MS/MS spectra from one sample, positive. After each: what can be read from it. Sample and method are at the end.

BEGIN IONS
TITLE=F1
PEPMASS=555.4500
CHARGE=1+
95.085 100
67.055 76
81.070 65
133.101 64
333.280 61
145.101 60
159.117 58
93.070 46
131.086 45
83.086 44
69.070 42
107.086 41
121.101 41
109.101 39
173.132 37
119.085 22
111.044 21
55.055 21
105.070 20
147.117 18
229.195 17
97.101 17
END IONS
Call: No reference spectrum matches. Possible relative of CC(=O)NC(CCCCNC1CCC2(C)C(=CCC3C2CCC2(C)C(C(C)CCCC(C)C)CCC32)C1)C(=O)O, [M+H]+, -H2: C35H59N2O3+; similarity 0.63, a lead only. Ranked ion formulas (unconfirmed): C35H59N2O3+ (100% of fragment height). Low-mass fragments fit 173.132 C13H17+, 159.117 C12H15+, 147.117 C11H15+, 145.101 C11H13+, 133.101 C10H13+, 131.086 C10H11+, 121.101 C9H13+, 119.085 C9H11+, 109.101 C8H13+, 107.086 C8H11+, 105.070 C8H9+, 97.101 C7H13+, 95.085 C7H11+, 93.070 C7H9+, 83.086 C6H11+, 81.070 C6H9+, 69.070 C5H9+, 67.055 C5H7+, 55.055 C4H7+. Retention time: 524 s.

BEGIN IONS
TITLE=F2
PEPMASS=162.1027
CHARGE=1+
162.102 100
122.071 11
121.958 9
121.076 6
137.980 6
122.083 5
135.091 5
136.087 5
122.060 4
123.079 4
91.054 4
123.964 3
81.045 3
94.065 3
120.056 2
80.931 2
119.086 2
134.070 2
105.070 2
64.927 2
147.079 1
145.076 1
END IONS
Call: Ion formula probably C9H12N3+. (p = 0.67). Retention time: 528 s.
Peaks: 162.102 C9H12N3+ precursor | 147.079 C8H9N3+• | 145.076 C9H9N2+ loss of NH3 | 136.087 C7H10N3+ loss of C2H2 | 135.091 C8H11N2+ loss of HCN | 134.070 C7H8N3+ loss of C2H4 | 123.079 C6H9N3+• | 122.083 C7H10N2+• | 122.071 C6H8N3+ loss of C3H4 | 121.076 C7H9N2+ loss of C2H3N | 120.056 C6H6N3+ loss of C3H6 | 105.070 C8H9+ loss of CH3N3 | 94.065 C6H8N+ loss of C3H4N2 | 91.054 C7H7+ loss of C2H5N3 | 81.045 C4H5N2+ loss of C5H7N

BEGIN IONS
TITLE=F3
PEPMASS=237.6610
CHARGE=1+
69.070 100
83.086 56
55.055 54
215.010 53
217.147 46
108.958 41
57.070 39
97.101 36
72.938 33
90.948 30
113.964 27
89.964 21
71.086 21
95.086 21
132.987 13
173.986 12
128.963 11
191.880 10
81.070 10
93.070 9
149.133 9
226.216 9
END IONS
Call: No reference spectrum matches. No confident formula. Retention time: 542 s.

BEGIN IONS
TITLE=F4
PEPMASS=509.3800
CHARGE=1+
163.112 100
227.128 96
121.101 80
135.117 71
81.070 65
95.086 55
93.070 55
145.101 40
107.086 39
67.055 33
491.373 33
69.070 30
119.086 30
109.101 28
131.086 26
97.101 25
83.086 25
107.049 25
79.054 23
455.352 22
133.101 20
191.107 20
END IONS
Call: Ion C30H53O6+, likely [M+H]+ of C30H52O6; structure open. Class: Fatty Acyls. (p = 0.80). Retention time: 552 s.
Peaks: 491.373 C30H51O5+ loss of H2O | 455.352 C30H47O3+ loss of 3 H2O | 227.128 C12H19O4+ | 191.107 C12H15O2+ | 163.112 C11H15O+ | 145.101 C11H13+ | 135.117 C10H15+ | 133.101 C10H13+ | 131.086 C10H11+ | 121.101 C9H13+ | 119.086 C9H11+ | 109.101 C8H13+ | 107.086 C8H11+ | 107.049 C7H7O+ | 97.101 C7H13+ | 95.086 C7H11+ | 93.070 C7H9+ | 83.086 C6H11+ | 81.070 C6H9+ | 79.054 C6H7+ | 69.070 C5H9+ | 67.055 C5H7+

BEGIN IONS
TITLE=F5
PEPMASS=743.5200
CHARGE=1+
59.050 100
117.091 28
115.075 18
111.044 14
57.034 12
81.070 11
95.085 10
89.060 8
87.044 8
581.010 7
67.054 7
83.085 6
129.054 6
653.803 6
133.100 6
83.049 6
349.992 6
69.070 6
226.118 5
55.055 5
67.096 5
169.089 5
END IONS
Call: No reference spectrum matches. Ranked ion formulas (unconfirmed): C43H71N2O8+ (85% of fragment height). Low-mass fragments fit 115.075 C6H11O2+, 95.085 C7H11+, 89.060 C4H9O2+, 87.044 C4H7O2+, 83.085 C6H11+, 83.049 C5H7O+, 81.070 C6H9+, 69.070 C5H9+, 67.054 C5H7+, 59.050 C3H7O+, 57.034 C3H5O+. Retention time: 555 s.

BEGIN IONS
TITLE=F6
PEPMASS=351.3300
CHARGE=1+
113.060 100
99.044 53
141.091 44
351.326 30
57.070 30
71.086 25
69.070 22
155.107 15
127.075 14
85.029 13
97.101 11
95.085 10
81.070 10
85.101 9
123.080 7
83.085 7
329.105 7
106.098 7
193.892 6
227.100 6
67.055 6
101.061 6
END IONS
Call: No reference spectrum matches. No confident formula. Low-mass fragments fit 141.091 C8H13O2+, 127.075 C7H11O2+, 123.080 C8H11O+, 113.060 C6H9O2+, 99.044 C5H7O2+, 97.101 C7H13+, 95.085 C7H11+, 85.101 C6H13+, 85.029 C4H5O2+, 83.085 C6H11+, 81.070 C6H9+, 71.086 C5H11+, 69.070 C5H9+, 67.055 C5H7+, 57.070 C4H9+. Retention time: 565 s.

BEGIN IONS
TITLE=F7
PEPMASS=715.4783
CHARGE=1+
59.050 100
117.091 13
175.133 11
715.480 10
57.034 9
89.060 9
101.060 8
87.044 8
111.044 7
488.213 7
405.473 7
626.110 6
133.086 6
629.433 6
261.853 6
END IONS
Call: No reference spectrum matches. Ranked ion formulas (unconfirmed): C42H67O9+ (72% of fragment height). The first would be C42H66O9 as [M+H]+. Assuming C42H67O9+: main product ions: 175.133 C9H19O3+, 117.091 C6H13O2+, 111.044 C6H7O2+, 101.060 C5H9O2+, 87.044 C4H7O2+, 59.050 C3H7O+, 57.034 C3H5O+. Retention time: 569 s.

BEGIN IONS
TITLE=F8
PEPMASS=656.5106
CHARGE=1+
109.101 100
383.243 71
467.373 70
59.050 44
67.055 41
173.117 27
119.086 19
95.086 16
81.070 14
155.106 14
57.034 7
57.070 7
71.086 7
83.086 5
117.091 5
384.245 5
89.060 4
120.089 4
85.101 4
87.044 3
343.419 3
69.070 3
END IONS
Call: Ion formula probably C37H70NO8+. Retention time: 573 s.
Peaks: 467.373 C28H51O5+ loss of C9H19NO3 | 383.243 C21H35O6+ | 173.117 C9H17O3+ | 155.106 C9H15O2+ | 119.086 C9H11+ | 117.091 C6H13O2+ | 109.101 C8H13+ | 95.086 C7H11+ | 83.086 C6H11+ | 81.070 C6H9+ | 71.086 C5H11+ | 67.055 C5H7+ | 59.050 C3H7O+ | 57.070 C4H9+ | 57.034 C3H5O+

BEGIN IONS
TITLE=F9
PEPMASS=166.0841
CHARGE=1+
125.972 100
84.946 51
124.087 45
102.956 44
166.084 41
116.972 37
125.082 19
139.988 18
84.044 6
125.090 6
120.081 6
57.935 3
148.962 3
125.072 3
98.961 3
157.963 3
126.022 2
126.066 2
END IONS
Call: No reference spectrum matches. No confident formula. Low-mass fragments fit 125.082 C5H9N4+, 124.087 C6H10N3+, 84.044 C4H6NO+. Retention time: 586 s.

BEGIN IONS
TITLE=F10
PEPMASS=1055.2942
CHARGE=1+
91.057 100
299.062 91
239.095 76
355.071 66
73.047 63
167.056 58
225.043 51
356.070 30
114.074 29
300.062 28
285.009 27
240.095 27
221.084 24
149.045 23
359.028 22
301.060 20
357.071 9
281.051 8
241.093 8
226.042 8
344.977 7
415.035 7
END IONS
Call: Reads as siloxane background ion. (p = 0.95). Retention time: 605 s.

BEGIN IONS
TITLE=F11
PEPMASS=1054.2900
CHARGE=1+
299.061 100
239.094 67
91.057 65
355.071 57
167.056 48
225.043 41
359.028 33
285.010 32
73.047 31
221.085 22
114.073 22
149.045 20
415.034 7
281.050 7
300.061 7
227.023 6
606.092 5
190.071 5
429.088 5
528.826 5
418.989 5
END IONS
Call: Reads as siloxane background ion. (p = 0.95). Retention time: 606 s.

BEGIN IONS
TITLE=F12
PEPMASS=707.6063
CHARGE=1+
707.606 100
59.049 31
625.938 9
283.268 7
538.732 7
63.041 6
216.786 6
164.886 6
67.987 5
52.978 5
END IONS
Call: Ion formula probably C44H80N2NaO3+. This ion alone may not settle the call. Retention time: 609 s.

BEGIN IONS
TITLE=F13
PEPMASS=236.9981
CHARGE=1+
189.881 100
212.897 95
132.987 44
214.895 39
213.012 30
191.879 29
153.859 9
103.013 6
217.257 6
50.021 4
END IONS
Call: Reads as inorganic or metal-containing ion. (p = 0.80). Retention time: 612 s.

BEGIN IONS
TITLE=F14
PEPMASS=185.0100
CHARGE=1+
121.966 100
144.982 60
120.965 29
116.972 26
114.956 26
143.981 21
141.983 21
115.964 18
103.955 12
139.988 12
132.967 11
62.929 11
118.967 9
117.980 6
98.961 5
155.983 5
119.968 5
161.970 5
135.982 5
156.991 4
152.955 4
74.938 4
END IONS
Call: Reads as inorganic or metal-containing ion. (p = 0.80). Retention time: 632 s.

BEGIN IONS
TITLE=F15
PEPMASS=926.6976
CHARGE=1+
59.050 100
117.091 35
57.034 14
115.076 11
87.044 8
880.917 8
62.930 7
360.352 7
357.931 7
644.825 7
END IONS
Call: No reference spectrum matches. No confident formula. Low-mass fragments fit 115.076 C6H11O2+, 87.044 C4H7O2+, 59.050 C3H7O+, 57.034 C3H5O+. Retention time: 633 s.

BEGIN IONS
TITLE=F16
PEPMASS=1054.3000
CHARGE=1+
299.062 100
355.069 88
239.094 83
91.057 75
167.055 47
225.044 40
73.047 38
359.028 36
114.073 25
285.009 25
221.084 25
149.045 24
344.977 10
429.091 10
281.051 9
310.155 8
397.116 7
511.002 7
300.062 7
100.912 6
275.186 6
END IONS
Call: Reads as siloxane background ion. (p = 0.95). Retention time: 636 s.

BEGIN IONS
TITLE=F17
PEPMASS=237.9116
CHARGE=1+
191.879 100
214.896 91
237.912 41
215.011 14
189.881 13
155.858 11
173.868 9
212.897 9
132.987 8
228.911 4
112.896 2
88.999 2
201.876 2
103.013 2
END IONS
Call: Reads as inorganic or metal-containing ion. (p = 0.80). Retention time: 669 s.

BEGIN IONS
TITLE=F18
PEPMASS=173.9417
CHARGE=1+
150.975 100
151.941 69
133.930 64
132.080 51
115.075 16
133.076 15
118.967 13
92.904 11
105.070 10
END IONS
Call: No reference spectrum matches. No confident formula. Retention time: 670 s.

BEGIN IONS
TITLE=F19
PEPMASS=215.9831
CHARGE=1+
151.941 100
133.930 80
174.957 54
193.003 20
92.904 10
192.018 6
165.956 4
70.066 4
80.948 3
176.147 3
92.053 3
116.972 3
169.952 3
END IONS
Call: Reads as inorganic or metal-containing ion. (p = 0.80). Retention time: 671 s.

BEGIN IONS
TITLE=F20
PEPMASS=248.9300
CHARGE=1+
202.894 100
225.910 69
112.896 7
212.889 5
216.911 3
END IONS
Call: Reads as inorganic or metal-containing ion. (p = 0.80). Retention time: 683 s.

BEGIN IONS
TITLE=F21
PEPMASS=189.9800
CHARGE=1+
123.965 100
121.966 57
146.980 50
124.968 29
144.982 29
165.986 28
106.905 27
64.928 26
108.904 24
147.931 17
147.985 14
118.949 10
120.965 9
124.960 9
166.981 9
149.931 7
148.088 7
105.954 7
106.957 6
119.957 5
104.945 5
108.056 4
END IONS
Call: Reads as inorganic or metal-containing ion. (p = 0.80). Retention time: 687 s.

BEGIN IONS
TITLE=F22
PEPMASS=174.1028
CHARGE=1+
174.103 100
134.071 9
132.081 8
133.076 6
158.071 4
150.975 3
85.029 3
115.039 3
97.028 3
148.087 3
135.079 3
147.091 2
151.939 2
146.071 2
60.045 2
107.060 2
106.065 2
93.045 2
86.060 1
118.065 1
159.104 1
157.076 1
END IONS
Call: Ion formula probably C10H12N3+. (p = 0.89). Retention time: 704 s.
Peaks: 174.103 C10H12N3+ precursor | 158.071 C9H8N3+ loss of CH4 | 157.076 C10H9N2+ loss of NH3 | 148.087 C8H10N3+ loss of C2H2 | 147.091 C9H11N2+ loss of HCN | 146.071 C8H8N3+ loss of C2H4 | 135.079 C7H9N3+• | 134.071 C7H8N3+ loss of C3H4 | 133.076 C8H9N2+ loss of C2H3N | 132.081 C9H10N+ loss of CH2N2 | 118.065 C8H8N+ loss of C2H4N2 | 107.060 C6H7N2+ loss of C4H5N | 106.065 C7H8N+ loss of C3H4N2 | 93.045 C5H5N2+ loss of C5H7N

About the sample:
Sample origin: Mus musculus
Instrument: Q Exactive
Run details: method: C18 reverse phase, positive mode, Q Exactive; material: serum; treatment: sleep deprivation; extract: methanol-water (4:1); strain: C57BL/6N
Title: ONR Primary - plasma
Keywords: sleep, GNPS, plasma, metabolomics
